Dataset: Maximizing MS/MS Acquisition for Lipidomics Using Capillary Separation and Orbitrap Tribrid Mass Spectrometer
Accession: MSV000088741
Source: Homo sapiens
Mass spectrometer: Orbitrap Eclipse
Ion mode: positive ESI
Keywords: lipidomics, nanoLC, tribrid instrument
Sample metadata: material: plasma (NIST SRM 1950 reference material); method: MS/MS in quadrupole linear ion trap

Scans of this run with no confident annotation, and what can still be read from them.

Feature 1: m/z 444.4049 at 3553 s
73.019,13%
91.066,13%
99.081,100% (C6H11O+)
148.996,5%
150.144,4%
167.085,4%
204.083,12%
205.052,5%
225.097,4%
269.048,4%
341.967,6%
358.742,5%
359.125,8%
360.018,37%
Tentative composition C26H54NO4+. This scan alone may not settle the call. Confidence 0.82.

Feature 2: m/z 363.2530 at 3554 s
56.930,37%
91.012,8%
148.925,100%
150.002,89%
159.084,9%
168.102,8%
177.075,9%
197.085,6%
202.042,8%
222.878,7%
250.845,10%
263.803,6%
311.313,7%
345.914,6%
Tentative composition C22H35O4+. Some main peaks are unassigned, so the spectrum may be mixed.

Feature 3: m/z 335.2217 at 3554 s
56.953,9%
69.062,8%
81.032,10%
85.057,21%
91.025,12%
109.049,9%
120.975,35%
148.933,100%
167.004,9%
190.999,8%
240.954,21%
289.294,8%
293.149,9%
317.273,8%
Tentative composition C20H31O4+.

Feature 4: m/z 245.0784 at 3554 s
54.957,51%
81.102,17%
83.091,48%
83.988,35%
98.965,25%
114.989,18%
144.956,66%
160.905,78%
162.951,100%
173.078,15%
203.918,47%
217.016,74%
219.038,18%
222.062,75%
Unassigned.

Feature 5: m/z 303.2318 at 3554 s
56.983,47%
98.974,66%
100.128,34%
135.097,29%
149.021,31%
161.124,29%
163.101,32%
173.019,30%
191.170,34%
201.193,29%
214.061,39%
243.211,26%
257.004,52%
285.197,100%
Tentative composition C20H31O2+. Some main peaks are unassigned, so the spectrum may be mixed.

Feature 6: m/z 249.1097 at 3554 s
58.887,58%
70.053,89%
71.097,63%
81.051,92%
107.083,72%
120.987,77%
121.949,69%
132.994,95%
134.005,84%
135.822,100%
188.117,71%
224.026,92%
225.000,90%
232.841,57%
Composition C12H18NaO4+; not identified further. Another ion of the same compound would help confirm this.

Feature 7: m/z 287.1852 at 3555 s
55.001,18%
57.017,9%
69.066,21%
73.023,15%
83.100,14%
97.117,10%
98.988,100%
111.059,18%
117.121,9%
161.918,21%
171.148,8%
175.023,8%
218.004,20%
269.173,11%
Losses from the precursor: H2O to 269.173.

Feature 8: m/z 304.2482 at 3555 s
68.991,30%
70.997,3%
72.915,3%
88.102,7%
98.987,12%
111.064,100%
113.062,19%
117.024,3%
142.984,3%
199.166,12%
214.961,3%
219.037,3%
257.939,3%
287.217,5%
Tentative composition C16H34NO4+. This scan alone may not settle the call.

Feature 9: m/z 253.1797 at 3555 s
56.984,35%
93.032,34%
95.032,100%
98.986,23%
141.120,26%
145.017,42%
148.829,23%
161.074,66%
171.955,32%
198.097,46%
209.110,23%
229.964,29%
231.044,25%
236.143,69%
Not annotated.

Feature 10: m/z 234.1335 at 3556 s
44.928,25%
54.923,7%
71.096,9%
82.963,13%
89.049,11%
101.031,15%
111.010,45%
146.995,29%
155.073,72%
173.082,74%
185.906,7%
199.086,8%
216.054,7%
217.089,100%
Tentative composition C10H20NO5+. This scan alone may not settle the call. Some main peaks are unassigned, so the spectrum may be mixed.

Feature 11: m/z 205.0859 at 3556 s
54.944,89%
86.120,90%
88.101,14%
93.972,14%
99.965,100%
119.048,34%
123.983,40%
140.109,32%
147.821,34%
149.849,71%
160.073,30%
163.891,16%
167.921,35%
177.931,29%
Tentative composition C12H13O3+. This scan alone may not settle the call. Some main peaks are unassigned, so the spectrum may be mixed.

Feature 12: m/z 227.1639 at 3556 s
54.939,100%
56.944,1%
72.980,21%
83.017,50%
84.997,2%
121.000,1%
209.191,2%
Composition C13H23O3+; not identified further. This scan alone may not settle the call. Some main peaks are unassigned, so the spectrum may be mixed.

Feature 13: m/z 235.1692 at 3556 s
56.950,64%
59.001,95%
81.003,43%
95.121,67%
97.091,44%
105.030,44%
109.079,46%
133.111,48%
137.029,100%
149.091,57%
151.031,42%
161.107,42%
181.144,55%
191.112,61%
Tentative composition C15H23O2+. Some main peaks are unassigned, so the spectrum may be mixed.

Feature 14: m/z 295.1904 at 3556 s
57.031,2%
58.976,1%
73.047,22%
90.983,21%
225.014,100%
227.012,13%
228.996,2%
Likely siloxane background ion. This scan alone may not settle the call. Confidence 0.93.

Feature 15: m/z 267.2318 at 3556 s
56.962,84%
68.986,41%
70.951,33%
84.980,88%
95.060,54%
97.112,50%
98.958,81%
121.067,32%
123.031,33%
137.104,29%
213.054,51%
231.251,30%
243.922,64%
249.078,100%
Tentative composition C17H31O2+. This scan alone may not settle the call. Some main peaks are unassigned, so the spectrum may be mixed.

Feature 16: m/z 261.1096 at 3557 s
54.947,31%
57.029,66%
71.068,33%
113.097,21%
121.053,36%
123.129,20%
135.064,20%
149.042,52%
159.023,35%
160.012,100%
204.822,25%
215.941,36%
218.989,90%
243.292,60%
Tentative composition C13H18NaO4+. Some main peaks are unassigned, so the spectrum may be mixed.

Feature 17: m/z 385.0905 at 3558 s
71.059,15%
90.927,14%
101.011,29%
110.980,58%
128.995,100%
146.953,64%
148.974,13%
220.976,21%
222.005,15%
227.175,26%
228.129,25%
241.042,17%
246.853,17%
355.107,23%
Likely siloxane background ion. This scan alone may not settle the call. Confidence 0.93.

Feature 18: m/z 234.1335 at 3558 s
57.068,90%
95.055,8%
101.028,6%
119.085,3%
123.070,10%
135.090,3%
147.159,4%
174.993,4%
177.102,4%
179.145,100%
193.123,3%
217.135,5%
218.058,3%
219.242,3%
Tentative composition C10H20NO5+. Some main peaks are unassigned, so the spectrum may be mixed.

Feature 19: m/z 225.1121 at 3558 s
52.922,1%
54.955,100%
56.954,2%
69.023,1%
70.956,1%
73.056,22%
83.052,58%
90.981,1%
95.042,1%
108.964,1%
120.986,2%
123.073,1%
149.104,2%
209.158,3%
Composition C12H17O4+; not identified further. This scan alone may not settle the call. Some main peaks are unassigned, so the spectrum may be mixed.

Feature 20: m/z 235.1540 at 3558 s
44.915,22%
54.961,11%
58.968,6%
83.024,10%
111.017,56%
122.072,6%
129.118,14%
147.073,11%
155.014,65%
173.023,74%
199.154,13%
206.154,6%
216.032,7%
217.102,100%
Composition C11H23O5+; not identified further. This scan alone may not settle the call. Some main peaks are unassigned, so the spectrum may be mixed.

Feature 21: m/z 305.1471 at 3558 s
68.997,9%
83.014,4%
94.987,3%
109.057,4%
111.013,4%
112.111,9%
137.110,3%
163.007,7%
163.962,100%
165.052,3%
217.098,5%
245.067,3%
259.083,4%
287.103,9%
Tentative composition C14H22N2NaO4+. Another ion of the same compound would help confirm this. Some main peaks are unassigned, so the spectrum may be mixed.

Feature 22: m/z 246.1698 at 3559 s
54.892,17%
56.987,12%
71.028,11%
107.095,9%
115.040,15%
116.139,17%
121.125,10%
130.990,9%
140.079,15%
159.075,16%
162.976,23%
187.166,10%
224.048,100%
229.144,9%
Tentative composition C12H24NO4+. Some main peaks are unassigned, so the spectrum may be mixed.

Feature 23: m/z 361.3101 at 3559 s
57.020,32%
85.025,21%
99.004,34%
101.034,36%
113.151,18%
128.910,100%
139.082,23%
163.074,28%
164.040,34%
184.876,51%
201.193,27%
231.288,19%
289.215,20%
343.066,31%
Unassigned.

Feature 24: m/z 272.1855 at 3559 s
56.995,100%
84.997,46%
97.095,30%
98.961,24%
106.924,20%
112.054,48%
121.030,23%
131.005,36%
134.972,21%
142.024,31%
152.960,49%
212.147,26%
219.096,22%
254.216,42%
Not annotated.

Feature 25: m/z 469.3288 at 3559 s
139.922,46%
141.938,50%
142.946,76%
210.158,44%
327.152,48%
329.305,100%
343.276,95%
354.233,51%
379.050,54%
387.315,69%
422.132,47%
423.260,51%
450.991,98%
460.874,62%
Tentative composition C28H46NaO4+. Another ion of the same compound would help confirm this. Some main peaks are unassigned, so the spectrum may be mixed.

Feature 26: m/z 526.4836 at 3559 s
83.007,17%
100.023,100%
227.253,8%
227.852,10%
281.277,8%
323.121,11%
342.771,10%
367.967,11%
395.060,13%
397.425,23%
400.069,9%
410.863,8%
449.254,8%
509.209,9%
Tentative composition C32H64NO4+. This scan alone may not settle the call. Some main peaks are unassigned, so the spectrum may be mixed.

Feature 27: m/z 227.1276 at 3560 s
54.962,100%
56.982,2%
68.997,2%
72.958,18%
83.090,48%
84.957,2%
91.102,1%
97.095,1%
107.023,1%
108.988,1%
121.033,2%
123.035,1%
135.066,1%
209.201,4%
Composition C12H19O4+; not identified further. This scan alone may not settle the call. Some main peaks are unassigned, so the spectrum may be mixed.

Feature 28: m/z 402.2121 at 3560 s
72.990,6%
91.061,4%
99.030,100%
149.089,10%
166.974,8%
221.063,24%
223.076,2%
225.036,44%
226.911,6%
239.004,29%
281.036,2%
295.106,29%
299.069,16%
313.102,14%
Likely siloxane background ion. This scan alone may not settle the call. Confidence 0.93.

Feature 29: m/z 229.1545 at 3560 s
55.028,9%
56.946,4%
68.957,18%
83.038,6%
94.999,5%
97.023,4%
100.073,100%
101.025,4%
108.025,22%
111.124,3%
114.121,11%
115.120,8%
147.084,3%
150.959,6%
Tentative composition C11H21N2O3+. This scan alone may not settle the call. Some main peaks are unassigned, so the spectrum may be mixed.
